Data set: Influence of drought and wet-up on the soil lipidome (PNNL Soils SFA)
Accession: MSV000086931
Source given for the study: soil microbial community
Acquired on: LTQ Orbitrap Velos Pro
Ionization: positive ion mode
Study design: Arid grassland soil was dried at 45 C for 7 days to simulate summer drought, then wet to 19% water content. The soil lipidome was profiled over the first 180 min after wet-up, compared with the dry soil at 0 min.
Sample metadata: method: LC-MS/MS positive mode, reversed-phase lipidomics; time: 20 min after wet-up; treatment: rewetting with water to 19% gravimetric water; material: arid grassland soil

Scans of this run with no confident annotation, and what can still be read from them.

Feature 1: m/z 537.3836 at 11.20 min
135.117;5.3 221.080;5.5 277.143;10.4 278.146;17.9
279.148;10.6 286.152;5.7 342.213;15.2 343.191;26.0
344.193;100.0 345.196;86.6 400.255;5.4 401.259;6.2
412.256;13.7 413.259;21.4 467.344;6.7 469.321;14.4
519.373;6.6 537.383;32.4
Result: Tentative composition C35H51O4+. The selected precursor is its M+2 isotope peak.

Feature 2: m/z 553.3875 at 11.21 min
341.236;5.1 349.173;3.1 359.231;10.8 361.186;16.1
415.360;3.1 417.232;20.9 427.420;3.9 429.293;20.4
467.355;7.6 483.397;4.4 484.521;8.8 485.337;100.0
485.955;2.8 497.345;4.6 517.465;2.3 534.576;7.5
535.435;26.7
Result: The ion is C35H53O5+. This scan alone may not settle the call.

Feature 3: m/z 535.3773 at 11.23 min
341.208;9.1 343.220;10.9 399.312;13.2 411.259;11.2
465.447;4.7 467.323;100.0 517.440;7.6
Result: Tentative composition C35H51O4+. This scan alone may not settle the call. Some main peaks are unassigned, so the spectrum may be mixed.

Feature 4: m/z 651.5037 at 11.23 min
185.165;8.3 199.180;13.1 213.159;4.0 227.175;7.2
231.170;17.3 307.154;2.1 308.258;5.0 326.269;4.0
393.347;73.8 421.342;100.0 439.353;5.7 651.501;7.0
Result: Tentative composition C36H67N4O6+. (p = 0.64).
Fragment ions: m/z 185.165 C10H21N2O+; m/z 199.180 C11H23N2O+; m/z 213.159 C11H21N2O2+; m/z 227.175 C12H23N2O2+; m/z 231.170 C11H23N2O3+; m/z 308.258 C19H34NO2+; m/z 326.269 C19H36NO3+; m/z 393.347 C24H45N2O2+; m/z 421.342 C25H45N2O3+; m/z 439.353 C25H47N2O4+; m/z 651.501 precursor

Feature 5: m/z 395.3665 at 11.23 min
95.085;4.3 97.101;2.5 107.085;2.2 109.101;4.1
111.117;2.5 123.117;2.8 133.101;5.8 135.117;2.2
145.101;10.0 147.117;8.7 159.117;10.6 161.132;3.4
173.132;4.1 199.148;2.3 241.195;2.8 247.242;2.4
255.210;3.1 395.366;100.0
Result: Tentative composition C29H47+. Class: Steroids and steroid derivatives. (p = 0.88).
Fragment ions: m/z 95.085 C7H11+; m/z 97.101 C7H13+; m/z 107.085 C8H11+; m/z 109.101 C8H13+; m/z 111.117 C8H15+; m/z 123.117 C9H15+; m/z 133.101 C10H13+; m/z 135.117 C10H15+; m/z 145.101 C11H13+; m/z 147.117 C11H15+; m/z 159.117 C12H15+; m/z 161.132 C12H17+; m/z 173.132 C13H17+; m/z 199.148 C15H19+; m/z 241.195 C18H25+; m/z 247.242 C18H31+; m/z 255.210 C19H27+; m/z 395.366 precursor
Possible structures (probability): Ikshusterol, CCC(CCC(C)C1CCC2C3C(O)C=C4CC(O)CCC4(C)C3CCC12C)C(C)C as [M+H-2H2O]+, p=0.19; Stigmast-4-ene-3,6-diol, CCC(CCC(C)C1CCC2C3CC(O)C4=CC(O)CCC4(C)C3CCC12C)C(C)C as [M+H-2H2O]+, p=0.04; CCC(CCC(C)C1CCC2C3C=CC4=CC=CCC4(C)C3CCC12C)C(C)C as [M+H]+, p=0.04; something else, p=0.73

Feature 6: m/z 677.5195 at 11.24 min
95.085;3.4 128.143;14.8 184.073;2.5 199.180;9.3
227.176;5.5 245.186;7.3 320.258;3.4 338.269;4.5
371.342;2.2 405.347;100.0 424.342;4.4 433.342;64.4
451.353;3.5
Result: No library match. Ranked ion formulas (unconfirmed): C36H74N2O7P+ 0.16. By mass alone: 128.143 C8H18N+.

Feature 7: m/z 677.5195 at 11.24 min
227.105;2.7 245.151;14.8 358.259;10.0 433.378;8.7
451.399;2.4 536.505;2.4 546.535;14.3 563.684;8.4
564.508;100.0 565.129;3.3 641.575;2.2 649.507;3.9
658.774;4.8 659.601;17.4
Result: Likely inorganic or metal-containing ion. (p = 0.65)

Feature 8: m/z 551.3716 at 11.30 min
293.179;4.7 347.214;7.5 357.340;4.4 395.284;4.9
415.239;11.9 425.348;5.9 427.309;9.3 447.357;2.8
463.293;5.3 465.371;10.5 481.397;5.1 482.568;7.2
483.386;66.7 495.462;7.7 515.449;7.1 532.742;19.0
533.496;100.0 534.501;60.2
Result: The ion is C35H51O5+. This scan alone may not settle the call. Some main peaks are unassigned, so the spectrum may be mixed.

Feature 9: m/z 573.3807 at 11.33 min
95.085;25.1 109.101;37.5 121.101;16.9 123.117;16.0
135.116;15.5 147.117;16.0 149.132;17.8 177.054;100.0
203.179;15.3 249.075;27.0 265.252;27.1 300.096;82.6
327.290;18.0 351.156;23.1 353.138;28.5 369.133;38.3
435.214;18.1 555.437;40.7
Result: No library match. No formula scored well. By mass alone: 149.132 C11H17+, 147.117 C11H15+, 135.116 C10H15+, 123.117 C9H15+, 121.101 C9H13+, 109.101 C8H13+, 95.085 C7H11+.

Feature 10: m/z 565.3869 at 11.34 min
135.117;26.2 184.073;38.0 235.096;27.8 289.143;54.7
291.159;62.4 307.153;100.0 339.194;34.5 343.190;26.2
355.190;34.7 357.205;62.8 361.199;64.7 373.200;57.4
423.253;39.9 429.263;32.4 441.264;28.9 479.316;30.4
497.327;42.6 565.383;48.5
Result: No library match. Ranked ion formulas (unconfirmed): C36H53O5+ 0.79. Under C36H53O5+: fragments: 479.316 C31H43O4+, 441.264 C27H37O5+, 429.263 C26H37O5+, 423.253 C27H35O4+, 373.200 C22H29O5+, 361.199 C21H29O5+, 357.205 C22H29O4+, 355.190 C22H27O4+, 343.190 C21H27O4+, 339.194 C22H27O3+, 307.153 C17H23O5+, 291.159 C17H23O4+, 289.143 C17H21O4+, 235.096 C13H15O4+, 135.117 C10H15+.

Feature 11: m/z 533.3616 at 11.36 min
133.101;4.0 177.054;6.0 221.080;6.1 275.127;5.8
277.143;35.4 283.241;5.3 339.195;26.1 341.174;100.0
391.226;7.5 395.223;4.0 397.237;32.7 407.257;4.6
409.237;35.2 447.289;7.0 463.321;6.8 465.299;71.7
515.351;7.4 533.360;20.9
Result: Tentative composition C35H49O4+. (p = 0.87).
Fragment ions: m/z 177.054 C10H9O3+; m/z 221.080 C12H13O4+; m/z 275.127 C16H19O4+; m/z 277.143 C16H21O4+; m/z 283.241 C21H31+; m/z 339.195 C22H27O3+; m/z 341.174 C21H25O4+; m/z 391.226 C26H31O3+; m/z 397.237 C25H33O4+; m/z 407.257 C27H35O3+; m/z 409.237 C26H33O4+; m/z 447.289 C30H39O3+; m/z 463.321 C31H43O3+; m/z 465.299 C30H41O4+; m/z 515.351 C35H47O3+; m/z 533.360 precursor

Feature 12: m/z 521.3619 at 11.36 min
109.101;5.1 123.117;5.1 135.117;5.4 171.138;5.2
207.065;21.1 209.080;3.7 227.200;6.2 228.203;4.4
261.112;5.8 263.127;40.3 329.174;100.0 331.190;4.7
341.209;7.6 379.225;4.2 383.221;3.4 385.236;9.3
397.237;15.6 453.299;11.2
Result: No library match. Ranked ion formulas (unconfirmed): C34H49O4+ 0.72. Under C34H49O4+: main product ions: 453.299 C29H41O4+, 397.237 C25H33O4+, 385.236 C24H33O4+, 379.225 C25H31O3+, 341.209 C22H29O3+, 331.190 C20H27O4+, 329.174 C20H25O4+, 263.127 C15H19O4+, 261.112 C15H17O4+, 227.200 C14H27O2+, 207.065 C11H11O4+, 171.138 C10H19O2+, 135.117 C10H15+, 123.117 C9H15+, 109.101 C8H13+. Neutral losses: C5H8 to 453.299.

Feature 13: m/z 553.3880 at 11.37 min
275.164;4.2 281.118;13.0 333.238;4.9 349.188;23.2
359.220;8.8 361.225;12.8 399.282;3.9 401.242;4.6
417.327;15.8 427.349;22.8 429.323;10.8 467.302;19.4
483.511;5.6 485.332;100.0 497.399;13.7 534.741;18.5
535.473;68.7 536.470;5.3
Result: The ion is C35H53O5+. This scan alone may not settle the call. Some main peaks are unassigned, so the spectrum may be mixed.

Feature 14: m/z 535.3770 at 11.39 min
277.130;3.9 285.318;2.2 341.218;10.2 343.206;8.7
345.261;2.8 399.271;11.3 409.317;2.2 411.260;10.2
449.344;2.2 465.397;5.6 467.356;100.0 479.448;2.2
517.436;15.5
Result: Tentative composition C35H51O4+. This scan alone may not settle the call.

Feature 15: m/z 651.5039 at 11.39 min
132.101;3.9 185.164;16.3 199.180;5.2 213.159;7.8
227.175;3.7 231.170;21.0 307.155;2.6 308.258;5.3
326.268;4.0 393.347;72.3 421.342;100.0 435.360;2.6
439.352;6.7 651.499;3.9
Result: Tentative composition C36H67N4O6+. (p = 0.64).
Fragment ions: m/z 185.164 C10H21N2O+; m/z 199.180 C11H23N2O+; m/z 213.159 C11H21N2O2+; m/z 231.170 C11H23N2O3+; m/z 308.258 C19H34NO2+; m/z 326.268 C19H36NO3+; m/z 393.347 C24H45N2O2+; m/z 421.342 C25H45N2O3+; m/z 439.352 C25H47N2O4+; m/z 651.499 precursor

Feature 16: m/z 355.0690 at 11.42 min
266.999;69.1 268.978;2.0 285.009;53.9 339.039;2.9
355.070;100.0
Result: Likely siloxane background ion. (p = 0.95)

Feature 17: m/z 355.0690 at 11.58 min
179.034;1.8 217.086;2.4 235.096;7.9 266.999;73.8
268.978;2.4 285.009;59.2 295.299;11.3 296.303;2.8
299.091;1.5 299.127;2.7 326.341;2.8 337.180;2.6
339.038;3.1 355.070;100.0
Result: Likely siloxane background ion. (p = 0.95)

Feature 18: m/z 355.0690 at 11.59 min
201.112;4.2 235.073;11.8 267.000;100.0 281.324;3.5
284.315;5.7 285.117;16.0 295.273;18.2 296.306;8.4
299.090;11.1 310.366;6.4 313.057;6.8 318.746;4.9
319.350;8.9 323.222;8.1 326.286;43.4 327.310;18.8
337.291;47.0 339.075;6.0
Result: Likely siloxane background ion. This scan alone may not settle the call. (p = 0.93)

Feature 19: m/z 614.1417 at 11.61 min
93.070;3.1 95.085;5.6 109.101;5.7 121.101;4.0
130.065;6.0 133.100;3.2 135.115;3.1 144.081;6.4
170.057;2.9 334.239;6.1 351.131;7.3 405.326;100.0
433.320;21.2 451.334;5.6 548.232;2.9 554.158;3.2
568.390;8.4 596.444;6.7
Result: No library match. No formula scored well. By mass alone: 144.081 C10H10N+, 130.065 C9H8N+, 109.101 C8H13+, 95.085 C7H11+.

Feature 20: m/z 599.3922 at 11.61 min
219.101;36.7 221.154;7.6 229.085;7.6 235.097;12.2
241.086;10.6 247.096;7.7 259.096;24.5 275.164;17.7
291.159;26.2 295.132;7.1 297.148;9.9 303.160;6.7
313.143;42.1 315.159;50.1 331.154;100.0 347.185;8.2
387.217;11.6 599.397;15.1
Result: Tentative composition C36H55O7+. This ion alone may not settle the call. (p = 0.63).
Fragment ions: m/z 219.101 C13H15O3+; m/z 221.154 C14H21O2+; m/z 229.085 C14H13O3+; m/z 235.097 C13H15O4+; m/z 241.086 C15H13O3+; m/z 247.096 C14H15O4+; m/z 259.096 C15H15O4+; m/z 275.164 C17H23O3+; m/z 291.159 C17H23O4+; m/z 295.132 C19H19O3+; m/z 297.148 C19H21O3+; m/z 303.160 C18H23O4+; m/z 313.143 C19H21O4+; m/z 315.159 C19H23O4+; m/z 331.154 C19H23O5+; m/z 347.185 C20H27O5+; m/z 387.217 C23H31O5+; m/z 599.397 precursor

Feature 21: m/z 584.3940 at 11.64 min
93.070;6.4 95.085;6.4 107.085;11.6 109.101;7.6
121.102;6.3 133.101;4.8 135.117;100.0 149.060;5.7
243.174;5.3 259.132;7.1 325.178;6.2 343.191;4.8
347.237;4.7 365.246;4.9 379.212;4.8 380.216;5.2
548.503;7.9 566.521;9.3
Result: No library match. No formula scored well. By mass alone: 135.117 C10H15+, 109.101 C8H13+, 107.085 C8H11+, 95.085 C7H11+, 93.070 C7H9+.

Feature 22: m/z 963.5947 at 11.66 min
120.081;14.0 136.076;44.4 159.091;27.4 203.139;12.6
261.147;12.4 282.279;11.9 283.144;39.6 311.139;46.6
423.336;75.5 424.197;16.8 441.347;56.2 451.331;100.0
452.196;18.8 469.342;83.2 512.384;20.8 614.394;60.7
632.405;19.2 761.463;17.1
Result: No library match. No formula scored well. By mass alone: 159.091 C10H11N2+, 136.076 C8H10NO+, 120.081 C8H10N+.

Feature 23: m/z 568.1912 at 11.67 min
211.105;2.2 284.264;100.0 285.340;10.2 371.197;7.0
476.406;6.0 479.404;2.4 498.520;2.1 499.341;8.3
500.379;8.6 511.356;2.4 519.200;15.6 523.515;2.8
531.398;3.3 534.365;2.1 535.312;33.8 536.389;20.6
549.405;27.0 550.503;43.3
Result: Likely siloxane background ion. This scan alone may not settle the call. (p = 0.92)

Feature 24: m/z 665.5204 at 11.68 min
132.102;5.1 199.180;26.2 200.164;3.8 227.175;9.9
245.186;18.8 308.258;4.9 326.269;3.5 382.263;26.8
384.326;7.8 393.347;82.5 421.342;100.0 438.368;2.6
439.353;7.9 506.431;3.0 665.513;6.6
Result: C37H69N4O6+; most likely C37H68N4O6 as [M+H]+. No structure assigned. Class: Peptidomimetics. (p = 0.90).
Fragment ions: m/z 132.102 C6H14NO2+; m/z 199.180 C11H23N2O+; m/z 227.175 C12H23N2O2+; m/z 245.186 C12H25N2O3+; m/z 308.258 C19H34NO2+; m/z 384.326 C26H42NO+; m/z 393.347 C24H45N2O2+; m/z 421.342 C25H45N2O3+; m/z 439.353 C25H47N2O4+; m/z 665.513 precursor

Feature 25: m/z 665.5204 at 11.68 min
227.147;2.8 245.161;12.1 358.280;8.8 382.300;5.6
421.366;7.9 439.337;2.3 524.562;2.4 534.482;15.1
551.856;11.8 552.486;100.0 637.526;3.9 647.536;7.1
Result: C37H69N4O6+; most likely C37H68N4O6 as [M+H]+. No structure assigned. Class: Peptidomimetics. This scan alone may not settle the call. (p = 0.84).
Fragment ions: m/z 245.161 C10H21N4O3+; m/z 421.366 C27H49O3+; m/z 534.482 C29H64N3O5+; m/z 552.486 C36H62N3O+
